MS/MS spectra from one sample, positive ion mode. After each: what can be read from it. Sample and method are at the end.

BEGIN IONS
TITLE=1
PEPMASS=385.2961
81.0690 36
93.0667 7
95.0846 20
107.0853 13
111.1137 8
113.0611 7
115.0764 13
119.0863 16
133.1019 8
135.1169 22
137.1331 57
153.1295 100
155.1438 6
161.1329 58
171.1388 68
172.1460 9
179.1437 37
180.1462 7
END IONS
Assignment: Fragments with one fitting formula: 161.1329 C12H17+, 135.1169 C10H15+, 107.0853 C8H11+. Eluted at 5.6 min.

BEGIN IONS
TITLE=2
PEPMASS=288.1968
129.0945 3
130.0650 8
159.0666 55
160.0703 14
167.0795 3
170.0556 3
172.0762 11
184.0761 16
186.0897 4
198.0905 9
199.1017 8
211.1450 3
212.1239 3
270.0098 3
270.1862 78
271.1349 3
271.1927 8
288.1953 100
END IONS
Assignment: Tentative composition C18H26NO2+. This scan alone may not settle the call. Eluted at 3.4 min.

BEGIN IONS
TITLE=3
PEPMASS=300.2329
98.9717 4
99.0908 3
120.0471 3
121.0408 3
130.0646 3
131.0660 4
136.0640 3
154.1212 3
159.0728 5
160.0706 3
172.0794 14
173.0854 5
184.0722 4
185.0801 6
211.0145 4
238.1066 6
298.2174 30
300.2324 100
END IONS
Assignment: Tentative composition C20H30NO+. The call may need more than this one scan. Eluted at 5.0 min.

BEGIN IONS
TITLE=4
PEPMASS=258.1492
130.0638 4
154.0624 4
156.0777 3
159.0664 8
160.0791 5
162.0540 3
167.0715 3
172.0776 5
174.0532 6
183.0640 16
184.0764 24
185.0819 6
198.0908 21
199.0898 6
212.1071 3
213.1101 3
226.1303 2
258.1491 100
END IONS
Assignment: Neutral losses: C2H6O to 212.1071. Eluted at 3.4 min.

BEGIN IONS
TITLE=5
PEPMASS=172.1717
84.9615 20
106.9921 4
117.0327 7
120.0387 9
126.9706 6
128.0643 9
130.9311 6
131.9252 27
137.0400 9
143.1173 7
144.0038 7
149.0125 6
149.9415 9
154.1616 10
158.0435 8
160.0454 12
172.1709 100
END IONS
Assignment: Neutral losses: H2O to 154.1616. Eluted at 4.6 min.

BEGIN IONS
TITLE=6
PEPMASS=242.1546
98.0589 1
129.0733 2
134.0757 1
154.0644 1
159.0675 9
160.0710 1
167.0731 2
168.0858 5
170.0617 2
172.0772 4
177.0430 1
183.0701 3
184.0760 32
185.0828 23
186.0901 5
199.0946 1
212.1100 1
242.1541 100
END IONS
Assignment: Tentative formulas, best first: C16H20NO+ (score 0.87, explains 42%). The first would be C16H19NO as [M+H]+. Eluted at 3.5 min.

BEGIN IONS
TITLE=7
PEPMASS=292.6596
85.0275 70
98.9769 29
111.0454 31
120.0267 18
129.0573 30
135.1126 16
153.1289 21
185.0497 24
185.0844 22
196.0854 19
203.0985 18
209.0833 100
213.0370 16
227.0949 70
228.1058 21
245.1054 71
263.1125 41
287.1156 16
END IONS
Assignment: No confident match or formula. Eluted at 5.2 min.

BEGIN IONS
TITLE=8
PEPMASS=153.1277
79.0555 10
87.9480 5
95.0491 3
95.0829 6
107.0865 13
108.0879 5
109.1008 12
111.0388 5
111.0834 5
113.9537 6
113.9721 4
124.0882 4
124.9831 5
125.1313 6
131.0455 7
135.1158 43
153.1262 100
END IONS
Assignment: Ion C10H17O+, likely [M+H]+ of C10H16O; structure open. Eluted at 3.3 min.

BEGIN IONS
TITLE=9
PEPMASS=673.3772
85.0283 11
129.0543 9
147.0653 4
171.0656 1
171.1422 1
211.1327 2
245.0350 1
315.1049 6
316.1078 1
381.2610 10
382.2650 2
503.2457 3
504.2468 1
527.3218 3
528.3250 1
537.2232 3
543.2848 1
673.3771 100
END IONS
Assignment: Ion C32H58NaO13+, likely [M+Na]+ of C32H58O13; structure open. This scan alone may not settle the call. Confidence 0.77. Eluted at 4.8 min.
Candidates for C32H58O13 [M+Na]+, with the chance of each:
0.31 Rha-Rha-C10-C10, CCCCCCCC(CC(=O)O)OC(=O)CC(CCCCCCC)OC1OC(C)C(O)C(O)C1OC1OC(C)C(O)C(O)C1O
0.06 CCCCCCCC(CC(=O)O)OC(=O)CC(CCCCCCC)OC1OC(C)C(O)C(OC2OC(C)C(O)C(O)C2O)C1O
0.03 CCCCCC(C)C(CC(=O)O)OC(=O)CC(OC1OC(C)C(O)C(O)C1OC1OC(C)C(O)C(O)C1O)C(C)CCCCC
0.60 other
Peak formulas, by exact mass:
673.3771 C32H58NaO13+ (precursor)
527.3218 C28H47O9+
503.2457 C22H40NaO11+
381.2610 C20H38NaO5+
315.1049 C12H20NaO8+
211.1327 C12H19O3+
171.0656 C8H11O4+
147.0653 C6H11O4+
129.0543 C6H9O3+
85.0283 C4H5O2+

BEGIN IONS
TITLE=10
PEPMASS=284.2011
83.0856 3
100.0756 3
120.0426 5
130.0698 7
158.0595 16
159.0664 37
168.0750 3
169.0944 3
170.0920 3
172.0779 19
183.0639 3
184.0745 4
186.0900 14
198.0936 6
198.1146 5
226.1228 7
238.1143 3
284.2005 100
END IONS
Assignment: Tentative composition C19H26NO+. Eluted at 4.2 min.

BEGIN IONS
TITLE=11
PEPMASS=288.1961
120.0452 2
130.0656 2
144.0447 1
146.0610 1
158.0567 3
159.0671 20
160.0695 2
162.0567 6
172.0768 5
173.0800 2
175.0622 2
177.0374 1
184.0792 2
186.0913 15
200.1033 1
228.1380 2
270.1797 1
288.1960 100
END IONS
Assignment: Composition C18H26NO2+; not identified further. This scan alone may not settle the call. Confidence 0.95. Eluted at 4.2 min.
Peak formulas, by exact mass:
288.1960 C18H26NO2+ (precursor)
228.1380 C15H18NO+ (C3H8O lost)
186.0913 C12H12NO+
159.0671 C10H9NO+•
144.0447 C9H6NO+
130.0656 C9H8N+
120.0452 C7H6NO+

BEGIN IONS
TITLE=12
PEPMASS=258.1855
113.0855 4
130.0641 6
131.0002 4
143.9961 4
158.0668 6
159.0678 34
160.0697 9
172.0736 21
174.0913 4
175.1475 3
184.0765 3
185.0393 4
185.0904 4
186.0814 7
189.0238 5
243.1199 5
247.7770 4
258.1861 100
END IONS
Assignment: Ion C17H24NO+, likely [M+H]+ of C17H23NO; structure open. Eluted at 3.9 min.

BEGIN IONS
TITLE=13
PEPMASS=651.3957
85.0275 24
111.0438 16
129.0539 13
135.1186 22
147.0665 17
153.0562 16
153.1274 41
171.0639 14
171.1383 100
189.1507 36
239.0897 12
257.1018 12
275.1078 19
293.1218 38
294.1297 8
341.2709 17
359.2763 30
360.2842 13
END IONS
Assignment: Tentative composition C32H59O13+. This ion alone may not settle the call. Eluted at 4.8 min.

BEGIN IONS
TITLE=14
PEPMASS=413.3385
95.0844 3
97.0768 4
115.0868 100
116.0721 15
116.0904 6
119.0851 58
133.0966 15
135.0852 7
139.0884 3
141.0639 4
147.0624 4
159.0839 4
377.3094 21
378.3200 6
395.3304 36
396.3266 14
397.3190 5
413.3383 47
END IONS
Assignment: Ion C23H45N2O4+, likely [M+H]+ of C23H44N2O4; structure open. This scan alone may not settle the call. Confidence 0.78. Eluted at 3.9 min.
Peak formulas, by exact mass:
413.3383 C23H45N2O4+ (precursor)
133.0966 C5H13N2O2+
119.0851 C9H11+
115.0868 C5H11N2O+
97.0768 C5H9N2+

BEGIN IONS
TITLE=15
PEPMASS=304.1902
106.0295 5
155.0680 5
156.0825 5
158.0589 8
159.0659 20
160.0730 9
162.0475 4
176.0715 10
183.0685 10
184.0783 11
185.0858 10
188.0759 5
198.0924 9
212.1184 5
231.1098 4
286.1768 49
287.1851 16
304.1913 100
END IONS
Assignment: Composition C18H26NO3+; not identified further. This scan alone may not settle the call. Eluted at 3.5 min.

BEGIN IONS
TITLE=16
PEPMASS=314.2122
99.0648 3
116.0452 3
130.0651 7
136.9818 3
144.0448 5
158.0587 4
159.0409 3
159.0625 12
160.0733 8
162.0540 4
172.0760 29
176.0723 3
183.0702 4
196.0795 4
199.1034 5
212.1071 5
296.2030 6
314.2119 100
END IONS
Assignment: Ion C20H28NO2+, likely [M+H]+ of C20H27NO2; structure open. Likely class: Quinolines and derivatives. Confidence 0.80. Eluted at 4.5 min.
Peak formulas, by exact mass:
314.2119 C20H28NO2+ (precursor)
212.1071 C14H14NO+
172.0760 C11H10NO+
162.0540 C9H8NO2+
144.0448 C9H6NO+
130.0651 C9H8N+

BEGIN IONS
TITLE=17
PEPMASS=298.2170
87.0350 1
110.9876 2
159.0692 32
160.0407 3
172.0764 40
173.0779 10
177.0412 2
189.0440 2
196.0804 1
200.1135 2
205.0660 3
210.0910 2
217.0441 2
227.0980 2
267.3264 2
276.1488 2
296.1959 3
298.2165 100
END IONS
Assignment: Ion C20H28NO+, likely [M+H]+ of C20H27NO; structure open. Eluted at 4.5 min.

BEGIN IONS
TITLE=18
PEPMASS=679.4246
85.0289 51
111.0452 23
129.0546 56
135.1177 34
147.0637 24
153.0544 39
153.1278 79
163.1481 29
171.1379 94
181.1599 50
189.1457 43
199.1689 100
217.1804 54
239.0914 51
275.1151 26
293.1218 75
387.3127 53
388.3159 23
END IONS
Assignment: Tentatively CCCCCCCCCC(CC(=O)OC(CCCCCCC)CC(=O)O)OC1OC(C)C(O)C(O)C1OC1OC(C)C(O)C(O)C1O or a related isomer (C34H62O13, [M+H]+). Likely class: Fatty Acyls. Confidence 0.52. Eluted at 5.4 min.
Candidates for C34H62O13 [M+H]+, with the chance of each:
0.18 CCCCCCCCCC(CC(=O)OC(CCCCCCC)CC(=O)O)OC1OC(C)C(O)C(O)C1OC1OC(C)C(O)C(O)C1O
0.14 CCCCCCCCCC(CC(=O)O)OC(=O)CC(CCCCCCC)OC1OC(C)C(O)C(O)C1OC1OC(C)C(O)C(O)C1O
0.68 other
Peak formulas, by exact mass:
239.0914 C12H15O5+
217.1804 C12H25O3+
199.1689 C12H23O2+
171.1379 C10H19O2+
163.1481 C12H19+
153.1278 C10H17O+
153.0544 C8H9O3+
135.1177 C10H15+
129.0546 C6H9O3+
85.0289 C4H5O2+

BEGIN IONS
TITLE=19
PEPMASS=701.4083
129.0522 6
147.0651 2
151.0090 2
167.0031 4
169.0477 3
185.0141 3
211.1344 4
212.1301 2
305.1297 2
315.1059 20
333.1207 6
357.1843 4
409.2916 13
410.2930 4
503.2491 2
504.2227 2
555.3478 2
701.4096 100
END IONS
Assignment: Tentative composition C34H62NaO13+. This scan alone may not settle the call. Confidence 0.79. Eluted at 5.4 min.
Peak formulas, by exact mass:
701.4096 C34H62NaO13+ (precursor)
503.2491 C24H39O11+
409.2916 C22H42NaO5+
357.1843 C25H25O2+
315.1059 C12H20NaO8+
169.0477 C6H10NaO4+
147.0651 C6H11O4+
129.0522 C4H10NaO3+

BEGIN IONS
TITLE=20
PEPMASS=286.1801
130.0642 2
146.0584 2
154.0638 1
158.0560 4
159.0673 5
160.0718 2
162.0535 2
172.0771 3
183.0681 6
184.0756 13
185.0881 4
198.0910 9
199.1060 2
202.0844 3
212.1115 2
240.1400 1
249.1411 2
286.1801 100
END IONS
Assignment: Tentative formulas, best first: C18H24NO2+ (score 0.52, explains 33%). The first would be C18H23NO2 as [M+H]+. If C18H24NO2+: fragment formulas: 198.0910 C13H12NO+, 184.0756 C12H10NO+, 130.0642 C9H8N+. Eluted at 4.0 min.

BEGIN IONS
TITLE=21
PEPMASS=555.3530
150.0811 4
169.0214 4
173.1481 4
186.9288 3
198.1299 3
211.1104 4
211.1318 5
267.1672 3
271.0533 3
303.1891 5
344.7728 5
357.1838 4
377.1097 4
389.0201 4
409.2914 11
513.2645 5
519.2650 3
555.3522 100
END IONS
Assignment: Composition C28H52NaO9+; not identified further. This ion alone may not settle the call. Eluted at 5.9 min.

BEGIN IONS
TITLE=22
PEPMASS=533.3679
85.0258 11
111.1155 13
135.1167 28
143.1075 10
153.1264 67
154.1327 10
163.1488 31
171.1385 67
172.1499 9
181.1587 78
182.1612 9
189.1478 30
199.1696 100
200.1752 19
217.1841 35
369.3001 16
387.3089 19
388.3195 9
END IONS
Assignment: Tentatively CCCCCCCCCC(CC(=O)OC(CCCCCCC)CC(=O)O)OC1OC(C)C(O)C(O)C1O or a related isomer (C28H52O9, [M+H]+). Likely class: Fatty Acyls. Confidence 0.52. Eluted at 5.9 min.
Candidates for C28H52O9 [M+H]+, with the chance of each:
0.26 CCCCCCCCCC(CC(=O)OC(CCCCCCC)CC(=O)O)OC1OC(C)C(O)C(O)C1O
0.18 CCCCCCCCCC(CC(=O)O)OC(=O)CC(CCCCCCC)OC1OC(C)C(O)C(O)C1O
0.56 other
Peak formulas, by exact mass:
387.3089 C22H43O5+
369.3001 C22H41O4+
199.1696 C12H23O2+
189.1478 C10H21O3+
181.1587 C12H21O+
171.1385 C10H19O2+
163.1488 C12H19+
153.1264 C10H17O+
143.1075 C8H15O2+
135.1167 C10H15+

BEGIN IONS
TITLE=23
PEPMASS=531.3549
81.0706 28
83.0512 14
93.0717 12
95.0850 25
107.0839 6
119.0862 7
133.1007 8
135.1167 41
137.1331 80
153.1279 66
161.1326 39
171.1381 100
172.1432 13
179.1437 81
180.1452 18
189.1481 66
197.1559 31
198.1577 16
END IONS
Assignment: Ion C28H51O9+, likely [M+H]+ of C28H50O9; structure open. Likely class: Fatty Acyls. Confidence 0.92. Eluted at 5.6 min.
Candidates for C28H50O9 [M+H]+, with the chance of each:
0.30 CCCCCCC=CCC(CC(=O)OC(CCCCCCC)CC(=O)O)OC1OC(C)C(O)C(O)C1O
0.05 CCCCCCC=CCC(CC(=O)O)OC(=O)CC(CCCCCCC)OC1OC(C)C(O)C(O)C1O (in silico)
0.65 other
Peak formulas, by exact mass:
189.1481 C10H21O3+
179.1437 C12H19O+
171.1381 C10H19O2+
161.1326 C12H17+
153.1279 C10H17O+
137.1331 C10H17+
135.1167 C10H15+
133.1007 C10H13+
119.0862 C9H11+
95.0850 C7H11+
81.0706 C6H9+

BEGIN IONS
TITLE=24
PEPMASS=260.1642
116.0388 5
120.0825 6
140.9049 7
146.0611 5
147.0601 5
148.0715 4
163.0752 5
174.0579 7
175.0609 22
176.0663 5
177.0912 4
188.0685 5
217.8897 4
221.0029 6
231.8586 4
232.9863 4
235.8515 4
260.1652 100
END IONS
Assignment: Tentative composition C16H22NO2+. Eluted at 8.3 min.

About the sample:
Source given for the study: Homo sapiens
Acquired on: maXis
Method: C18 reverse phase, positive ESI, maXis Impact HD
Strain: Pseudomonas sp. 2 1 26
Extract: SPE, 100% methanol elution
Material: culture supernatant
Medium: reinforced clostridial medium
Setting: aerobic
Data set: HMP cultures full set
Keywords: bacteria, cultures, gut
